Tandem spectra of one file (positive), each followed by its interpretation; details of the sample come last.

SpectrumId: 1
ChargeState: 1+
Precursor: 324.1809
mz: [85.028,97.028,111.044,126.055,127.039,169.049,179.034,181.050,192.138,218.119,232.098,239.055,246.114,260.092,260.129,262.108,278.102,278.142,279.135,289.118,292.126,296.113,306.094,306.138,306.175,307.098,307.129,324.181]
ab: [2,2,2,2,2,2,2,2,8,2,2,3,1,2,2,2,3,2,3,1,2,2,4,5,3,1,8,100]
Fragments with one fitting formula: 127.039 C6H7O3+, 126.055 C6H8NO2+, 111.044 C6H7O2+, 97.028 C5H5O2+, 85.028 C4H5O2+. It comes off at 2.5 min.

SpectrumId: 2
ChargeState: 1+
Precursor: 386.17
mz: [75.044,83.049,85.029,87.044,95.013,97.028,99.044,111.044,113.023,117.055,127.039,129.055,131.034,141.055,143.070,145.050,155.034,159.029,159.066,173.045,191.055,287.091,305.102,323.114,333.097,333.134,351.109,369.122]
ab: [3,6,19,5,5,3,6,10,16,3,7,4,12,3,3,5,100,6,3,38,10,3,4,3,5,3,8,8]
Fragments with one fitting formula: 173.045 C7H9O5+, 155.034 C7H7O4+, 131.034 C5H7O4+, 127.039 C6H7O3+, 113.023 C5H5O3+, 111.044 C6H7O2+, 85.029 C4H5O2+, 83.049 C5H7O+. It comes off at 2.6 min.

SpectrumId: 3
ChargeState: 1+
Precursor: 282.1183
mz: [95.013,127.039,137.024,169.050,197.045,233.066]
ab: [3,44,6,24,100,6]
Unassigned. It comes off at 2.6 min.

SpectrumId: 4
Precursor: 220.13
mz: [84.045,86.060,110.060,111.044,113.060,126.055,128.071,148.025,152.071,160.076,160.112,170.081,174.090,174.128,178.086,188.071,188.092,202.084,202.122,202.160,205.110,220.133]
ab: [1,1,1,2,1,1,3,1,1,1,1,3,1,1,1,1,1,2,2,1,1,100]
Fragments with one fitting formula: 128.071 C6H10NO2+, 126.055 C6H8NO2+, 111.044 C6H7O2+, 110.060 C6H8NO+, 86.060 C4H8NO+, 84.045 C4H6NO+. It comes off at 2.5 min.

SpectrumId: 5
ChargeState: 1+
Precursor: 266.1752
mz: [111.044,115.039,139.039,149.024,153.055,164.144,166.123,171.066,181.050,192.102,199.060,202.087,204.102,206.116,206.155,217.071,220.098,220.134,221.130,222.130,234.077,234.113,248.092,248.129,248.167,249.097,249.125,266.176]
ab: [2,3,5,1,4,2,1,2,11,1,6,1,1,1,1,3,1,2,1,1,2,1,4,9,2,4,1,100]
Fragments with one fitting formula: 164.144 C11H18N+, 153.055 C8H9O3+, 139.039 C7H7O3+, 115.039 C5H7O3+, 111.044 C6H7O2+. It comes off at 2.6 min.

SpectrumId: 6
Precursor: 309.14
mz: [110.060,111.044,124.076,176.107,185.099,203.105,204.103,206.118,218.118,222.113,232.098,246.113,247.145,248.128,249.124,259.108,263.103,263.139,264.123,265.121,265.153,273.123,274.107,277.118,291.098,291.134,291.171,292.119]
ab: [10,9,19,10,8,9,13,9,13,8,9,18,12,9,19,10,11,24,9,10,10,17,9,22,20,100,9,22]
Likely metal adduct ion. Confidence 0.69. It comes off at 2.6 min.

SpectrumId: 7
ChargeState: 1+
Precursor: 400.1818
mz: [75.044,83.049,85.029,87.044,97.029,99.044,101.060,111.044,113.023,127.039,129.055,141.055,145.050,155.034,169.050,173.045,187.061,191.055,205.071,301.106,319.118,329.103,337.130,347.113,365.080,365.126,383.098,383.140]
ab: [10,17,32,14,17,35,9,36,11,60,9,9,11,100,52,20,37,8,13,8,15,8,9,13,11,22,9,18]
Fragments with one fitting formula: 173.045 C7H9O5+, 169.050 C8H9O4+, 155.034 C7H7O4+, 127.039 C6H7O3+, 111.044 C6H7O2+, 99.044 C5H7O2+, 85.029 C4H5O2+, 83.049 C5H7O+. It comes off at 2.7 min.

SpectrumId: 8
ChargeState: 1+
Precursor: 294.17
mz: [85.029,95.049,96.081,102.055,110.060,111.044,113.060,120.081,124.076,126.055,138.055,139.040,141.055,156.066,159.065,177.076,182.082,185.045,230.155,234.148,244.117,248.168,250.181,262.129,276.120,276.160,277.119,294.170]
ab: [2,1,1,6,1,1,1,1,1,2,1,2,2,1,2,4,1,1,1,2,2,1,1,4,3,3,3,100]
Fragments with one fitting formula: 159.065 C7H11O4+, 141.055 C7H9O3+, 138.055 C7H8NO2+, 126.055 C6H8NO2+, 124.076 C7H10NO+, 120.081 C8H10N+, 102.055 C4H8NO2+, 85.029 C4H5O2+. It comes off at 2.6 min.

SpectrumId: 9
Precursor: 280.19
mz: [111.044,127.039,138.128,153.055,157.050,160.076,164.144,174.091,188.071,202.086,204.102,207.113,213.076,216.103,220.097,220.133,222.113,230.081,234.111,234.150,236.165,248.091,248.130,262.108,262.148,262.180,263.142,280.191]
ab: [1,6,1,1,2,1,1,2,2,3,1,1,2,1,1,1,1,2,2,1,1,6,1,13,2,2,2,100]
Likely calcium adduct ion: CaC10H30N3O3+. Confidence 0.55. It comes off at 2.6 min.

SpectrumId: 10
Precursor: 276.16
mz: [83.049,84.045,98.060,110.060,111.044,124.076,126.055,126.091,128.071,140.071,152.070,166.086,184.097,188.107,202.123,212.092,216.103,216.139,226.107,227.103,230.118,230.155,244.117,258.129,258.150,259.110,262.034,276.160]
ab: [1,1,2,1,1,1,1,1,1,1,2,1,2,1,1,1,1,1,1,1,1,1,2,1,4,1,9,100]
Fragments with one fitting formula: 126.091 C7H12NO+, 126.055 C6H8NO2+, 124.076 C7H10NO+, 111.044 C6H7O2+, 110.060 C6H8NO+, 98.060 C5H8NO+, 84.045 C4H6NO+, 83.049 C5H7O+. It comes off at 2.5 min.

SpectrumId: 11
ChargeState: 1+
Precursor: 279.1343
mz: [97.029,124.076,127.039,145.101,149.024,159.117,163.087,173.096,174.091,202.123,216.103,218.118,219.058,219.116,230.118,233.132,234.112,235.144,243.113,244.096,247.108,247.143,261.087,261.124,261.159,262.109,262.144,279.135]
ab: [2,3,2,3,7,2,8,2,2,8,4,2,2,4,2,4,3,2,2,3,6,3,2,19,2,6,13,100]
Fragments with one fitting formula: 159.117 C12H15+, 145.101 C11H13+, 127.039 C6H7O3+, 124.076 C7H10NO+, 97.029 C5H5O2+. It comes off at 2.7 min.

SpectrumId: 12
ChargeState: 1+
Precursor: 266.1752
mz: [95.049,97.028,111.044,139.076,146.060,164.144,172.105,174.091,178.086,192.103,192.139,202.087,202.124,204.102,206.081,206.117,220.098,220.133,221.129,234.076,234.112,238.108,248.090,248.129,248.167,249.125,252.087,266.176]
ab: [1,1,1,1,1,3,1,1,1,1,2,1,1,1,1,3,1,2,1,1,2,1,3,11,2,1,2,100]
Fragments with one fitting formula: 164.144 C11H18N+, 139.076 C8H11O2+, 111.044 C6H7O2+, 97.028 C5H5O2+, 95.049 C6H7O+. It comes off at 2.7 min.

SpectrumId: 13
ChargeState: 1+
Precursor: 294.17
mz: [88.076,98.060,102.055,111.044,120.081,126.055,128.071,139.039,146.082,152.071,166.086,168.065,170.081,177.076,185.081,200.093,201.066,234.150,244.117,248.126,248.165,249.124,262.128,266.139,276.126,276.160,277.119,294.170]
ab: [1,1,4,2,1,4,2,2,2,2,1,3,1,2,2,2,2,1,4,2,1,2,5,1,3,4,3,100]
Fragments with one fitting formula: 168.065 C8H10NO3+, 152.071 C8H10NO2+, 146.082 C6H12NO3+, 139.039 C7H7O3+, 128.071 C6H10NO2+, 126.055 C6H8NO2+, 111.044 C6H7O2+, 102.055 C4H8NO2+. It comes off at 2.5 min.

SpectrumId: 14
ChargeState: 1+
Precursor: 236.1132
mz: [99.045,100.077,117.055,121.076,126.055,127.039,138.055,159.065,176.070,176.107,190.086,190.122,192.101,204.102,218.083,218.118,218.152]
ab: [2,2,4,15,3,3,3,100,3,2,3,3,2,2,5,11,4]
Fragments with one fitting formula: 159.065 C7H11O4+, 121.076 C7H9N2+. It comes off at 2.5 min.

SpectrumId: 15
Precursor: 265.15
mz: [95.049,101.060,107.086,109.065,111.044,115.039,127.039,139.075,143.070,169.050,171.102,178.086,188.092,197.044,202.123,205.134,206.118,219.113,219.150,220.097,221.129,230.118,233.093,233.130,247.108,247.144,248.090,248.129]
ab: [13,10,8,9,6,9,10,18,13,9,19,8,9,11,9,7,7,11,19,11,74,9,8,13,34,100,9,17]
Unknown. It comes off at 2.6 min.

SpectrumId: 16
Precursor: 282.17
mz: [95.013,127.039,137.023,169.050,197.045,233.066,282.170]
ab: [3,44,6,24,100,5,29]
Fragments with one fitting formula: 169.050 C8H9O4+, 127.039 C6H7O3+. It comes off at 2.6 min.

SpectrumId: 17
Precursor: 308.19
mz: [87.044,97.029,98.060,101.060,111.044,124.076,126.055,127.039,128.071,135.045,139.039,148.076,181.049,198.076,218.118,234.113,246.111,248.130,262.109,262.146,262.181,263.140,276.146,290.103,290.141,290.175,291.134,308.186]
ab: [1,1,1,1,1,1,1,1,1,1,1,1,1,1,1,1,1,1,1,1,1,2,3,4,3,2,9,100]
Fragments with one fitting formula: 101.060 C5H9O2+, 98.060 C5H8NO+, 97.029 C5H5O2+, 87.044 C4H7O2+. It comes off at 2.7 min.

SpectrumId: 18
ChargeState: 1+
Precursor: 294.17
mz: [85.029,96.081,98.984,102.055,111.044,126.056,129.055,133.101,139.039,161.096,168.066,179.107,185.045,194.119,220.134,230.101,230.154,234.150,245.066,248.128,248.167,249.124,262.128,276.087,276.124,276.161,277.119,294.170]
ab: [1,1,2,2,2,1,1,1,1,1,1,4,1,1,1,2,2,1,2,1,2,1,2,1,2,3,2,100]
Fragments with one fitting formula: 168.066 C8H10NO3+, 139.039 C7H7O3+, 133.101 C10H13+, 129.055 C6H9O3+, 111.044 C6H7O2+, 102.055 C4H8NO2+, 96.081 C6H10N+, 85.029 C4H5O2+. It comes off at 2.7 min.

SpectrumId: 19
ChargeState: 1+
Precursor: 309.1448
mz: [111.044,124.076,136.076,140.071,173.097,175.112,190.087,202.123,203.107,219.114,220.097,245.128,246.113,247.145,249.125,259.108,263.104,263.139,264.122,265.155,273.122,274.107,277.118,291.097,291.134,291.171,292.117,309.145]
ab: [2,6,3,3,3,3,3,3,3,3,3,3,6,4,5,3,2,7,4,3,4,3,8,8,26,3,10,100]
Fragments with one fitting formula: 140.071 C7H10NO2+, 136.076 C8H10NO+, 124.076 C7H10NO+, 111.044 C6H7O2+. It comes off at 2.7 min.

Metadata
Source given for the study: environmental samples
Acquired on: Q Exactive
Run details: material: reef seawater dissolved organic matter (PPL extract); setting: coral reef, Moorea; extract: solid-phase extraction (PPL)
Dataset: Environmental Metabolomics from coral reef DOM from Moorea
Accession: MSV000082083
